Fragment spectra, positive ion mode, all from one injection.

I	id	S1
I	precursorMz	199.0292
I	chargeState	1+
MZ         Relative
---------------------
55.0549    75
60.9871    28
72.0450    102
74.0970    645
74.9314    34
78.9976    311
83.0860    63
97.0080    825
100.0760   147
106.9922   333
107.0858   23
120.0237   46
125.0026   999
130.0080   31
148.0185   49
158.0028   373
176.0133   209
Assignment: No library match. Formula: undetermined. Fragments with one fitting formula: 72.0450 C3H6NO+, 55.0549 C4H7+. RT = 9.1 min

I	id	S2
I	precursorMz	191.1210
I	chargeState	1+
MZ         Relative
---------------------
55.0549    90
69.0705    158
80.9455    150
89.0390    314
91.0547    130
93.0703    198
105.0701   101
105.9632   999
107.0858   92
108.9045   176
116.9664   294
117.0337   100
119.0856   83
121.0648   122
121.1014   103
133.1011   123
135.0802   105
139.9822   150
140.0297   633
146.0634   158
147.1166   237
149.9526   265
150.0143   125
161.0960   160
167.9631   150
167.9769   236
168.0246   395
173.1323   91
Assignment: Tentative composition C8H19N2OS+. This ion alone may not settle the call. Some main peaks are unassigned, so the spectrum may be mixed. RT = 9.1 min

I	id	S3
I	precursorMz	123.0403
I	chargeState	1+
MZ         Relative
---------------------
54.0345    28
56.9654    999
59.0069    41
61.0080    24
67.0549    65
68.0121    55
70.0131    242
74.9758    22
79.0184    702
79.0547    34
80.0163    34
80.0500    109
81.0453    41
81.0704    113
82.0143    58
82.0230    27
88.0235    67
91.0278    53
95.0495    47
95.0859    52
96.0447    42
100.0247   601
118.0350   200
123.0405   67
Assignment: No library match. Formula: undetermined. RT = 9.2 min

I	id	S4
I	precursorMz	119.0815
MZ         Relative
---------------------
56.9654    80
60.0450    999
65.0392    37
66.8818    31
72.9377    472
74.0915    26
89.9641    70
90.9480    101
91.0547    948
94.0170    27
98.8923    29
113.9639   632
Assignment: Tentative composition C4H11N2O2+. Some main peaks are unassigned, so the spectrum may be mixed. RT = 9.2 min

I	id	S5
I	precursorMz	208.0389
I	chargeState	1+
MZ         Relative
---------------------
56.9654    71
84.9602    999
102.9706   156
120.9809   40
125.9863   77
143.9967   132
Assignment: Likely inorganic or metal-containing ion. (p = 0.80). RT = 9.3 min

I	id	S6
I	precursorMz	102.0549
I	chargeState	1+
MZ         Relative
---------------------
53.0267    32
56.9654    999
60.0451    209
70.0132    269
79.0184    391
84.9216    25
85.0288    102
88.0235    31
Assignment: Tentative composition C4H8NO2+. Some main peaks are unassigned, so the spectrum may be mixed. RT = 9.3 min

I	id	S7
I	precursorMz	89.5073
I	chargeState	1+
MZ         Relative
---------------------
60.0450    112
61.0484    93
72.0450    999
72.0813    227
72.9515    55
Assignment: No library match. Formula: undetermined. RT = 9.3 min

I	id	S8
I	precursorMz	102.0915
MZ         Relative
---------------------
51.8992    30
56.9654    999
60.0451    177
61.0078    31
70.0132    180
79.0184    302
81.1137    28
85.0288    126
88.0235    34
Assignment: Tentative composition C5H12NO+. This spectrum alone may not be enough to confirm it. Some main peaks are unassigned, so the spectrum may be mixed. RT = 9.3 min

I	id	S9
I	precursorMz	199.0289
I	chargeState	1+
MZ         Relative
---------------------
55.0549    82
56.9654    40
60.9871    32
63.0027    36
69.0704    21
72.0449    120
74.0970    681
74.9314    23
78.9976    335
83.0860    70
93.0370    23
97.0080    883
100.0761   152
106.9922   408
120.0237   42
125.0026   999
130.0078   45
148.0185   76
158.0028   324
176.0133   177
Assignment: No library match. Formula: undetermined. Fragments with one fitting formula: 72.0449 C3H6NO+, 55.0549 C4H7+. RT = 9.3 min

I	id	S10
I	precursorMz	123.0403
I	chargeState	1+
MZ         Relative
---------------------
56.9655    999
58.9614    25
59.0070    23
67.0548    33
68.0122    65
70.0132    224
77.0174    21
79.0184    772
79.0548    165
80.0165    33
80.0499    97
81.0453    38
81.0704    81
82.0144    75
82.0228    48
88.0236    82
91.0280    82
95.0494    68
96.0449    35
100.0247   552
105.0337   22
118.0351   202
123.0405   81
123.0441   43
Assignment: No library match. Formula: undetermined. RT = 9.4 min

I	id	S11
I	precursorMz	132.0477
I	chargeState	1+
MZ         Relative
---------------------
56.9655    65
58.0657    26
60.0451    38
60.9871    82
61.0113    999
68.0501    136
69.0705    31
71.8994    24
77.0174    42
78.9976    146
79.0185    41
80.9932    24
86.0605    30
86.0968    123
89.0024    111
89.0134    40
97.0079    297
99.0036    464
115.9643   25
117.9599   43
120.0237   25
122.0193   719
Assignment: Tentative composition C5H10NOS+. This spectrum alone may not be enough to confirm it. Some main peaks are unassigned, so the spectrum may be mixed. RT = 9.4 min

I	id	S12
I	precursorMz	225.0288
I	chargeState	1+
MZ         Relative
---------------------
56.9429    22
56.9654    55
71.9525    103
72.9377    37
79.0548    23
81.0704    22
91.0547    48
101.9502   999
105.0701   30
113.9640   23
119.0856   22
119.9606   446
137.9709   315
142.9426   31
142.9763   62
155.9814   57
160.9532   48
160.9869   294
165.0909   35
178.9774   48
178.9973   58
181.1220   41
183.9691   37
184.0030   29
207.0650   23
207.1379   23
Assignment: Likely inorganic or metal-containing ion. (p = 0.80). RT = 9.4 min

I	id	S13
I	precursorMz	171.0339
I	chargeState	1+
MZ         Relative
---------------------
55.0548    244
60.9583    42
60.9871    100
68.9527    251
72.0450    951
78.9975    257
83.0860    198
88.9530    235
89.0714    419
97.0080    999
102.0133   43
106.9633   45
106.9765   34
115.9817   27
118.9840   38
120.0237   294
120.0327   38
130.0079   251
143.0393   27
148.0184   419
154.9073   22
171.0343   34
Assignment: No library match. Formula: undetermined. Fragments with one fitting formula: 55.0548 C4H7+. RT = 9.4 min

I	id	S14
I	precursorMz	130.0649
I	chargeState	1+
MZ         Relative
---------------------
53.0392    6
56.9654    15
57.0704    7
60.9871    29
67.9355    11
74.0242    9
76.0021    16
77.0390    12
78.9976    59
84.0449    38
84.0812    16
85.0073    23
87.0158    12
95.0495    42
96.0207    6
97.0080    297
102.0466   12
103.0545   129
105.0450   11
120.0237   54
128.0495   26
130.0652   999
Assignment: Ion formula C9H8N+; adduct and structure open. RT = 9.4 min

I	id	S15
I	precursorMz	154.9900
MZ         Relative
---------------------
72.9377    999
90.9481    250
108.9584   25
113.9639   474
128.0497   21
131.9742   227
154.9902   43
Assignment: Likely inorganic or metal-containing ion. (p = 0.80). RT = 9.4 min

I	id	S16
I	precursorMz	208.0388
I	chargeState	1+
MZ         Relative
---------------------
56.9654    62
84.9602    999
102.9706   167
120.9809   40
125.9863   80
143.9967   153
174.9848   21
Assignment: Likely inorganic or metal-containing ion. (p = 0.80). RT = 9.5 min

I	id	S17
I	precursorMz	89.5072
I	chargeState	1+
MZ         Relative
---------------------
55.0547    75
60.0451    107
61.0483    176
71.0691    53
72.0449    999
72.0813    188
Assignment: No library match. Formula: undetermined. RT = 9.5 min

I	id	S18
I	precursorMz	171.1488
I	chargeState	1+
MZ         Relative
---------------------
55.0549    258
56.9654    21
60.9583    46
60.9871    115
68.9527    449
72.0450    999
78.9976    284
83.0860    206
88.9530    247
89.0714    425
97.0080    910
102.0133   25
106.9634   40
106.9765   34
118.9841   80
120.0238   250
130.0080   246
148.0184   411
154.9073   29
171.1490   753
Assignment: [M+H]+ of C9H18N2O; best candidate, uncertain: 3-Cyclohexyl-1,1-dimethylurea, CN(C)C(=O)NC1CCCCC1. Some main peaks are unassigned, so the spectrum may be mixed. RT = 9.5 min

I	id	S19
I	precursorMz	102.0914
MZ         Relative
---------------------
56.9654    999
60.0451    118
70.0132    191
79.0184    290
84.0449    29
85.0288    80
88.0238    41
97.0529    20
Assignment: Tentative composition C5H12NO+. This spectrum alone may not be enough to confirm it. Some main peaks are unassigned, so the spectrum may be mixed. RT = 9.5 min

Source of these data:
Organism or sample type: Arabidopsis thaliana
Acquired on: Q Exactive
Extract: methanol-water (1:1)
Time: 1 h after wounding
Material: leaves
Setting: far-red enriched light
Genotype: sulfotransferase 2a mutant
Method: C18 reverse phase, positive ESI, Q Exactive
Treatment: wounding
Dataset: Athaliana WT mutant 0-6h positive mode
MassIVE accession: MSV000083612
